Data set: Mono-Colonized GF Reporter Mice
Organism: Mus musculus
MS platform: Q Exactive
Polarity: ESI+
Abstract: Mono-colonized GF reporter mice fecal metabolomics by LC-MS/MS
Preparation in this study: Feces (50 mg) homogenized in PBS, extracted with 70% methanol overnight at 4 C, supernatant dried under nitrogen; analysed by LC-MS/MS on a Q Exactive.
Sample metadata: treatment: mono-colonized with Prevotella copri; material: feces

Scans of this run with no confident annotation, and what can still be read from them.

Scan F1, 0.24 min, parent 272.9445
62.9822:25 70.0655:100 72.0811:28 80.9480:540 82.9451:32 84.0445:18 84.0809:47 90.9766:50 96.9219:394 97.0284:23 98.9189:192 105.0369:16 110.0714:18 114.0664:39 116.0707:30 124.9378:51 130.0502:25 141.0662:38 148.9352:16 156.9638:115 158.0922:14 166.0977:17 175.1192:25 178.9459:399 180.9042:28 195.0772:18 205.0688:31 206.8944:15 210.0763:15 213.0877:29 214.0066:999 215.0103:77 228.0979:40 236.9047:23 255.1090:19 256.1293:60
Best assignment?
Likely inorganic or metal-containing ion. This scan alone may not settle the call. Estimated probability 0.78.

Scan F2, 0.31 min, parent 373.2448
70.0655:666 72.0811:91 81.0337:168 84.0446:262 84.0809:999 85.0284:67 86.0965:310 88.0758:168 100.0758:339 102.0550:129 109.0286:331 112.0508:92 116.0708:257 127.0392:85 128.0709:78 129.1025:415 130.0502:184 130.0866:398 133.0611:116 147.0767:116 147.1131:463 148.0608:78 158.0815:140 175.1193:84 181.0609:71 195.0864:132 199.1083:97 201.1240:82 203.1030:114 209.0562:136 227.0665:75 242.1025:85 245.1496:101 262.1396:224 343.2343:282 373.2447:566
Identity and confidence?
Ion formula probably C17H33N4O5+. This scan alone may not settle the call. Estimated probability 0.86.
Peak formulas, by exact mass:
  70.0655: C4H8N+
  72.0811: C4H10N+
  81.0337: C5H5O+
  84.0446: C4H6NO+
  84.0809: C5H10N+
  85.0284: C4H5O2+
  86.0965: C5H12N+
  88.0758: C4H10NO+
  100.0758: C5H10NO+
  102.0550: C4H8NO2+
  109.0286: C6H5O2+
  112.0508: C4H6N3O+
  116.0708: C5H10NO2+
  127.0392: C6H7O3+
  128.0709: C6H10NO2+
  129.1025: C6H13N2O+
  130.0502: C5H8NO3+
  130.0866: C6H12NO2+
  133.0611: C4H9N2O3+
  147.0767: C5H11N2O3+
  147.1131: C6H15N2O2+
  148.0608: C5H10NO4+
  158.0815: C7H12NO3+
  175.1193: C6H15N4O2+
  181.0609: C8H9N2O3+
  199.1083: C9H15N2O3+
  201.1240: C9H17N2O3+
  203.1030: C8H15N2O4+
  242.1025: C11H16NO5+
  245.1496: C11H21N2O4+
  262.1396: C10H20N3O5+
  343.2343: C16H31N4O4+ loss of CH2O
  373.2447: C17H33N4O5+ (precursor)

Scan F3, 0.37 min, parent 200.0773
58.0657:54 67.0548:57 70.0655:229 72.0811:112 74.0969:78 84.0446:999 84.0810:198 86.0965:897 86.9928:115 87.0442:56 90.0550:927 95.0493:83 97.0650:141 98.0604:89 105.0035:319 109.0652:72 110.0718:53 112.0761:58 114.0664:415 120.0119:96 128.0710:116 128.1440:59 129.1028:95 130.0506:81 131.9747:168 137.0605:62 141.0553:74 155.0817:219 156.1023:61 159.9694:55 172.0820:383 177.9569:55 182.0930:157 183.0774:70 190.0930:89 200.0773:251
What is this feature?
Mass differences fit CO to 172.0820. Fragments with one fitting formula: 129.1028 C6H13N2O+, 114.0664 C4H8N3O+, 90.0550 C3H8NO2+. Ranked ion formulas (unconfirmed): C5H14NO7+ (45% of fragment height). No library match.

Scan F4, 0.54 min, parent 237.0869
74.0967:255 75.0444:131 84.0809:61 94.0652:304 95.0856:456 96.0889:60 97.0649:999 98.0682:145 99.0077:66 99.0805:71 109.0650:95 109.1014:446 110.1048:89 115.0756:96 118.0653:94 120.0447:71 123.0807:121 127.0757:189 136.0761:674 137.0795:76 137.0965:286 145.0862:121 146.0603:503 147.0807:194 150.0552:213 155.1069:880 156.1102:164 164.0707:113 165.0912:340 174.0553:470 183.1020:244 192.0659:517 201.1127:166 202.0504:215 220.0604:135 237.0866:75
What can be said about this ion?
Likely Formylkynurenine, NC(CC(=O)c1ccccc1NC=O)C(=O)O or a close isomer (C11H12N2O4, [M+H]+). Estimated probability 0.78.
Candidates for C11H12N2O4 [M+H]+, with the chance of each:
  Formylkynurenine, NC(CC(=O)c1ccccc1NC=O)C(=O)O (0.49)
  4-(2-aminophenyl)-2-formamido-4-oxobutanoic acid, Nc1ccccc1C(=O)CC(NC=O)C(=O)O (0.15)
  other (0.36)
Peak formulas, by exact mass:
  75.0444: C3H7O2+
  84.0809: C5H10N+
  94.0652: C6H8N+
  95.0856: C7H11+
  97.0649: C6H9O+
  99.0077: C4H3O3+
  109.0650: C7H9O+
  109.1014: C8H13+
  118.0653: C8H8N+
  120.0447: C7H6NO+
  127.0757: C7H11O2+
  136.0761: C8H10NO+
  146.0603: C9H8NO+ loss of C2H5NO3
  147.0807: C10H11O+ loss of CH2N2O3
  150.0552: C8H8NO2+ loss of C3H5NO2
  164.0707: C9H10NO2+ loss of C2H3NO2
  165.0912: C10H13O2+ loss of CN2O2
  174.0553: C10H8NO2+ loss of CH5NO2
  192.0659: C10H10NO3+ loss of CH3NO
  202.0504: C11H8NO3+ loss of H2O + NH3
  220.0604: C11H10NO4+ loss of NH3
  237.0866: C11H13N2O4+ (precursor)

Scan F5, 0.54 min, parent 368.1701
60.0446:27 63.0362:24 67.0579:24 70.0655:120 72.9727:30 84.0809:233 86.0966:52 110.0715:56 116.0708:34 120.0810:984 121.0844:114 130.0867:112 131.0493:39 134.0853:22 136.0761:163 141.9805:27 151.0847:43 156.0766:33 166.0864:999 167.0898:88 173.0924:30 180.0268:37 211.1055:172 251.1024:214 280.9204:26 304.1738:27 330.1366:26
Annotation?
Fragments with one fitting formula: 136.0761 C8H10NO+, 130.0867 C6H12NO2+, 120.0810 C8H10N+, 86.0966 C5H12N+, 84.0809 C5H10N+, 70.0655 C4H8N+. Ranked ion formulas (unconfirmed): C18H26NO7+ (71% of fragment height). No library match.

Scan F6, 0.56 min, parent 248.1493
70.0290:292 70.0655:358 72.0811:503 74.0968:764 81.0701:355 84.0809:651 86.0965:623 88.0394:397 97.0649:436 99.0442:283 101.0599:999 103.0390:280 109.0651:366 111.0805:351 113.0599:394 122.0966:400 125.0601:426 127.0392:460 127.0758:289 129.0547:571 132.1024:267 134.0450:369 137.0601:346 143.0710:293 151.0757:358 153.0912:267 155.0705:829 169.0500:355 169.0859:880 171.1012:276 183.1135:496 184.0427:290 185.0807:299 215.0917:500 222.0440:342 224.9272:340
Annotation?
Ion formula probably C11H22NO5+. This scan alone may not settle the call. Estimated probability 0.81.
Peak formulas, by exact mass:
  70.0290: C3H4NO+
  70.0655: C4H8N+
  72.0811: C4H10N+
  74.0968: C4H12N+
  81.0701: C6H9+
  84.0809: C5H10N+
  86.0965: C5H12N+
  88.0394: C3H6NO2+
  97.0649: C6H9O+
  99.0442: C5H7O2+
  101.0599: C5H9O2+
  103.0390: C4H7O3+
  109.0651: C7H9O+
  111.0805: C7H11O+
  113.0599: C6H9O2+
  122.0966: C8H12N+
  125.0601: C7H9O2+
  127.0392: C6H7O3+
  127.0758: C7H11O2+
  129.0547: C6H9O3+
  132.1024: C6H14NO2+
  134.0450: C4H8NO4+
  137.0601: C8H9O2+
  143.0710: C7H11O3+
  151.0757: C9H11O2+ loss of C2H11NO3
  153.0912: C9H13O2+ loss of C2H9NO3
  155.0705: C8H11O3+ loss of C3H11NO2
  169.0859: C9H13O3+ loss of C2H9NO2
  171.1012: C9H15O3+ loss of C2H7NO2
  185.0807: C9H13O4+ loss of C2H9NO

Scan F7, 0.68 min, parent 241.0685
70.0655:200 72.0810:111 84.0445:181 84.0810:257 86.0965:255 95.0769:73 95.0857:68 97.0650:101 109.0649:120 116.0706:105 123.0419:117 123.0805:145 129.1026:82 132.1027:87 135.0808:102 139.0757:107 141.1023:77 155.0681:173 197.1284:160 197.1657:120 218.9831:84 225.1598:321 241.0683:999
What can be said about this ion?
Mass differences fit C3H2O3 to 155.0681. Fragments with one fitting formula: 139.0757 C8H11O2+, 109.0649 C7H9O+, 97.0650 C6H9O+, 84.0445 C4H6NO+, 70.0655 C4H8N+. Formula: undetermined. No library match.

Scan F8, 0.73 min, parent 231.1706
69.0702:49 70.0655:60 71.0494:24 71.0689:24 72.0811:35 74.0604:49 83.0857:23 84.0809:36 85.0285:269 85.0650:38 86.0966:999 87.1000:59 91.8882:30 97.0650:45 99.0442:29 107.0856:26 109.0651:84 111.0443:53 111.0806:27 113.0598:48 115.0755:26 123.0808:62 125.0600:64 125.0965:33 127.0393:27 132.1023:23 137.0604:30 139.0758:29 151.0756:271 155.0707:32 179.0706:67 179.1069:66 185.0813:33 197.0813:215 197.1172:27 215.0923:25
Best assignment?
C11H23N2O3+; most likely C11H22N2O3 as [M+H]+. No structure assigned. Class: Carboxylic acids and derivatives. Estimated probability 0.85.
Peak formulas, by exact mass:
  69.0702: C5H9+
  70.0655: C4H8N+
  74.0604: C3H8NO+
  85.0285: C4H5O2+
  86.0966: C5H12N+
  97.0650: C6H9O+
  109.0651: C7H9O+
  111.0443: C6H7O2+
  113.0598: C6H9O2+
  125.0600: C7H9O2+

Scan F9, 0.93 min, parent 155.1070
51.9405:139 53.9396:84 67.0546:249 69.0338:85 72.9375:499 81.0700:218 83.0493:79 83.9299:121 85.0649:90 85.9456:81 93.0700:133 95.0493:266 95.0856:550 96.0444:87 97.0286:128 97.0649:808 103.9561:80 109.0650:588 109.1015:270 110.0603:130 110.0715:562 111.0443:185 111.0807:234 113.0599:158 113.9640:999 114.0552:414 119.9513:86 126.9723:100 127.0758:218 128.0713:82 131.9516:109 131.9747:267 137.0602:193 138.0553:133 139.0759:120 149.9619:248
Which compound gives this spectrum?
C9H15O2+; most likely C9H14O2 as [M+H]+. No structure assigned. Estimated probability 0.94.
Peak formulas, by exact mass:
  67.0546: C5H7+ loss of C4H8O2
  69.0338: C4H5O+ loss of C5H10O
  81.0700: C6H9+ loss of C3H6O2
  83.0493: C5H7O+ loss of C4H8O
  85.0649: C5H9O+ loss of C4H6O
  93.0700: C7H9+ loss of C2H6O2
  95.0493: C6H7O+ loss of C3H8O
  95.0856: C7H11+ loss of C2H4O2
  97.0286: C5H5O2+ loss of C4H10
  97.0649: C6H9O+ loss of C3H6O
  109.0650: C7H9O+ loss of C2H6O
  109.1015: C8H13+ loss of CH2O2
  111.0443: C6H7O2+ loss of C3H8
  111.0807: C7H11O+ loss of C2H4O
  113.0599: C6H9O2+ loss of C3H6
  127.0758: C7H11O2+ loss of C2H4
  139.0759: C8H11O2+ loss of CH4

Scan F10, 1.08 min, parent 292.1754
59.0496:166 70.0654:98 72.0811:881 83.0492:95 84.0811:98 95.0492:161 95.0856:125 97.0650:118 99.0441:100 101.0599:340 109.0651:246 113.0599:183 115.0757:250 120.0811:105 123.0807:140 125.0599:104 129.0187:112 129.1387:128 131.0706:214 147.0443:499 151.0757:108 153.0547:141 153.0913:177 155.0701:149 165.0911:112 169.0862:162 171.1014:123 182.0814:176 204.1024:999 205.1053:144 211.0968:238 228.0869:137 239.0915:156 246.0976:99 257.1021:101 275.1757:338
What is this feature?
Fragments with one fitting formula: 131.0706 C6H11O3+, 129.1387 C7H17N2+, 115.0757 C6H11O2+, 113.0599 C6H9O2+, 101.0599 C5H9O2+, 99.0441 C5H7O2+, 97.0650 C6H9O+, 95.0856 C7H11+, 84.0811 C5H10N+, 83.0492 C5H7O+, 72.0811 C4H10N+, 70.0654 C4H8N+, 59.0496 C3H7O+. Formula: undetermined. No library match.

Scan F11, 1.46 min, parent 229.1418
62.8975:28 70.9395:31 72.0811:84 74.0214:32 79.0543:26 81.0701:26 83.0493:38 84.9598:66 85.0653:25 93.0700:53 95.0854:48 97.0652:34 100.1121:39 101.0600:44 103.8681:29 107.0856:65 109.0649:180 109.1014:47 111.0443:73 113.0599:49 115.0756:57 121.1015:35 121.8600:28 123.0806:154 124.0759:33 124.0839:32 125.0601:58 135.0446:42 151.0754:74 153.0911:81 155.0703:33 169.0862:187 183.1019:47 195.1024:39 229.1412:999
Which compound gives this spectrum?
Fragments with one fitting formula: 155.0703 C8H11O3+, 115.0756 C6H11O2+, 113.0599 C6H9O2+, 111.0443 C6H7O2+, 109.1014 C8H13+, 109.0649 C7H9O+, 107.0856 C8H11+, 101.0600 C5H9O2+, 100.1121 C6H14N+, 95.0854 C7H11+, 93.0700 C7H9+, 83.0493 C5H7O+, 81.0701 C6H9+, 79.0543 C6H7+, 72.0811 C4H10N+. Formula: undetermined. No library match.

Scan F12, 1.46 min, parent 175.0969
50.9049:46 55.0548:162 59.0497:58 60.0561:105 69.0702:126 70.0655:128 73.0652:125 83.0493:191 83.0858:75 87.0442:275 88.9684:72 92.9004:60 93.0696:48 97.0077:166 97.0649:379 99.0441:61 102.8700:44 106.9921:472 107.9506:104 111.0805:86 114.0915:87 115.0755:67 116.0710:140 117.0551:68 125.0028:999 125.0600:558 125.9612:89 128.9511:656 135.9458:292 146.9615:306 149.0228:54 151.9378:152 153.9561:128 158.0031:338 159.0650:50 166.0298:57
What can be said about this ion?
Fragments with one fitting formula: 117.0551 C5H9O3+, 116.0710 C5H10NO2+, 115.0755 C6H11O2+, 114.0915 C6H12NO+, 111.0805 C7H11O+, 99.0441 C5H7O2+, 97.0649 C6H9O+, 87.0442 C4H7O2+, 83.0858 C6H11+, 83.0493 C5H7O+, 73.0652 C4H9O+, 70.0655 C4H8N+, 69.0702 C5H9+, 59.0497 C3H7O+, 55.0548 C4H7+. Formula: undetermined. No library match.

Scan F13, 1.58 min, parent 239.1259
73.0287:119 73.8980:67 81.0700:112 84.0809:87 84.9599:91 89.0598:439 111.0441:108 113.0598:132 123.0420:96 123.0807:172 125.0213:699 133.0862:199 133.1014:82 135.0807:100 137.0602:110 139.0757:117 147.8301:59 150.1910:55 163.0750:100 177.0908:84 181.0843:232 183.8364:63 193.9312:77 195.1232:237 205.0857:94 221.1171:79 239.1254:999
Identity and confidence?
Fragments with one fitting formula: 133.0862 C6H13O3+, 113.0598 C6H9O2+, 111.0441 C6H7O2+, 89.0598 C4H9O2+, 84.0809 C5H10N+, 81.0700 C6H9+, 73.0287 C3H5O2+. Formula: undetermined. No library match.

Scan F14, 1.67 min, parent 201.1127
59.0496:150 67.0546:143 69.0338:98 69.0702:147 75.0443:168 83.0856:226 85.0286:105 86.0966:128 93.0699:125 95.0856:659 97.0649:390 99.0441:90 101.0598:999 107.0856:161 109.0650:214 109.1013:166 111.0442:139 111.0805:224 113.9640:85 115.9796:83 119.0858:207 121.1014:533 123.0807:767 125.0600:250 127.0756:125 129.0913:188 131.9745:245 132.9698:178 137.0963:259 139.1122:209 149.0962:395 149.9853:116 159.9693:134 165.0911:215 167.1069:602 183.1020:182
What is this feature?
The ion at 101.0598 would be the monomer if this is a proton-bound dimer. Mass differences fit H2O to 183.1020, 2 H2O to 165.0911, C5H8O4 to 69.0702. Fragments with one fitting formula: 149.0962 C10H13O+, 139.1122 C9H15O+, 129.0913 C7H13O2+, 127.0756 C7H11O2+, 125.0600 C7H9O2+, 111.0805 C7H11O+, 111.0442 C6H7O2+, 109.1013 C8H13+, 109.0650 C7H9O+, 107.0856 C8H11+, 101.0598 C5H9O2+, 99.0441 C5H7O2+, 97.0649 C6H9O+, 95.0856 C7H11+, 93.0699 C7H9+, 85.0286 C4H5O2+, 83.0856 C6H11+, 75.0443 C3H7O2+, 69.0702 C5H9+, 69.0338 C4H5O+, 67.0546 C5H7+, 59.0496 C3H7O+. Formula: undetermined. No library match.

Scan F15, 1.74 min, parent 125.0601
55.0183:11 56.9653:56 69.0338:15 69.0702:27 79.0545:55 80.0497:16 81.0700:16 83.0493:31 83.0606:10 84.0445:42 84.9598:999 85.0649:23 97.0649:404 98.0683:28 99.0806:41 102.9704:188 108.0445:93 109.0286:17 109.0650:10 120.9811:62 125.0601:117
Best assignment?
Ion formula C7H9O2+; adduct and structure open. Some main peaks are unassigned, so the spectrum may be mixed.
